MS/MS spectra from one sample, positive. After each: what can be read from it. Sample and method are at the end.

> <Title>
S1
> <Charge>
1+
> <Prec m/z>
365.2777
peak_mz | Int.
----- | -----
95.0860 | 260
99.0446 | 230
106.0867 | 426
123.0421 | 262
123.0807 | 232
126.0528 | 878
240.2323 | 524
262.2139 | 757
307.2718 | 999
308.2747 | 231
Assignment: Small ions: 123.0807 C8H11O+, 106.0867 C4H12NO2+, 99.0446 C5H7O2+, 95.0860 C7H11+. RT = 270 s

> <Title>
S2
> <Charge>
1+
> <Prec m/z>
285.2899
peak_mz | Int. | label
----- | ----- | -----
86.0970 | 22 | 
183.1742 | 24 | 
240.2319 | 999 | C15H30NO+ (loss of C2H7N)
241.2352 | 196 | 
285.2897 | 618 | C17H37N2O+ precursor
Assignment: [M+H]+ of C17H36N2O; probably N-[3-(Dimethylamino)propyl]dodecanamide, CCCCCCCCCCCC(=O)NCCCN(C)C or a near isomer. Likely class: Fatty Acyls. (p = 0.90). RT = 268 s.
Possible structures for C17H36N2O [M+H]+ (probability): 0.90 N-[3-(Dimethylamino)propyl]dodecanamide, CCCCCCCCCCCC(=O)NCCCN(C)C; 0.10 other

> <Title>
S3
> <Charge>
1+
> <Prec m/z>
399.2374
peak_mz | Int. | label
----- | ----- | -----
83.0861 | 342 | C6H11+
97.1017 | 674 | C7H13+
107.0861 | 330 | C8H11+
109.1015 | 875 | C8H13+
125.0963 | 943 | C8H13O+
189.1120 | 622 | C9H17O4+
227.1273 | 452 | C12H19O4+
254.2477 | 999 | 
313.0991 | 447 | 
399.2391 | 782 | C21H35O7+ precursor
Assignment: Tentative composition C21H35O7+. This scan alone may not settle the call. (p = 0.72). RT = 267 s

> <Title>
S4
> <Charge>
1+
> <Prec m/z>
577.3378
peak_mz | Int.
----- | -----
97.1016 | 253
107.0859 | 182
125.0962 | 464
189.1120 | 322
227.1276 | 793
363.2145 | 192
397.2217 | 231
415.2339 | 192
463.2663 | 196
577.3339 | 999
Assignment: Small ions: 125.0962 C8H13O+, 107.0859 C8H11+, 97.1016 C7H13+. RT = 269 s

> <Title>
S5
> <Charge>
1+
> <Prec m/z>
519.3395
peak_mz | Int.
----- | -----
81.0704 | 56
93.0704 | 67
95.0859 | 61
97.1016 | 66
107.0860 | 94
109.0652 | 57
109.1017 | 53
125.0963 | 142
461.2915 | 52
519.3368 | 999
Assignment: Small ions: 125.0963 C8H13O+, 109.1017 C8H13+, 109.0652 C7H9O+, 107.0860 C8H11+, 97.1016 C7H13+, 95.0859 C7H11+, 93.0704 C7H9+, 81.0704 C6H9+. RT = 271 s

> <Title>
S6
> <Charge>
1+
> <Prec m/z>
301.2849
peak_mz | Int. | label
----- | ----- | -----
240.2319 | 999 | C15H30NO+ (loss of C2H7NO)
241.2353 | 206 | 
301.2846 | 135 | C17H37N2O2+ precursor
Assignment: [M+H]+ of C17H36N2O2; probably lauramidopropyl dimethylamine oxide, CCCCCCCCCCCC(=O)NCCC[N+](C)(C)[O-] or a near isomer. Likely class: Fatty Acyls. (p = 0.76). RT = 270 s.
Possible structures for C17H36N2O2 [M+H]+ (probability): 0.76 lauramidopropyl dimethylamine oxide, CCCCCCCCCCCC(=O)NCCC[N+](C)(C)[O-]; 0.24 other

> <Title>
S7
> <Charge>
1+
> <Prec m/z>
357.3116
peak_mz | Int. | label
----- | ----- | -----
81.0704 | 21 | 
95.0860 | 27 | 
115.0869 | 21 | 
177.1637 | 53 | C13H21+
226.2161 | 22 | 
240.2320 | 104 | C15H30NO+
254.2477 | 999 | C16H32NO+
255.2510 | 213 | 
Assignment: C20H41N2O3+; most likely C20H40N2O3 as [M+H]+. No structure assigned. Likely class: Carboxylic acids and derivatives. (p = 0.73). RT = 271 s.
Possible structures for C20H40N2O3 [M+H]+ (probability): 0.30 carboxymethyl-dimethyl-[3-(tridecanoylamino)propyl]azanium, CCCCCCCCCCCCC(=O)NCCC[N+](C)(C)CC(=O)[O-]; 0.22 2,5-diaminopentanoic acid pentadecanoic acid, CCCCCCCCCCCCCCC(=O)NC(CCCN)C(=O)O; 0.03 Lys-C14:0, CCCCCCCCCCCCCC(=O)NC(CCCCN)C(=O)O; 0.45 other

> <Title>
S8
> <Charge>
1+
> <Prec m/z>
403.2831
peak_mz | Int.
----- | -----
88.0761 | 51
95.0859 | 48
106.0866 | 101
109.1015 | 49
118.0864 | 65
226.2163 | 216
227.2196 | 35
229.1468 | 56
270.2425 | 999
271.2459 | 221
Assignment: Small ions: 118.0864 C5H12NO2+, 106.0866 C4H12NO2+, 88.0761 C4H10NO+. RT = 267 s

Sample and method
Listed for the study as a whole: Homo sapiens, environmental samples
Instrument: Orbitrap (Q-Exactive)
Preparation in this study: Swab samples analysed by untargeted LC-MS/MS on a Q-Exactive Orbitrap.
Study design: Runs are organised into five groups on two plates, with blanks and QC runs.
Sample metadata: material: swab
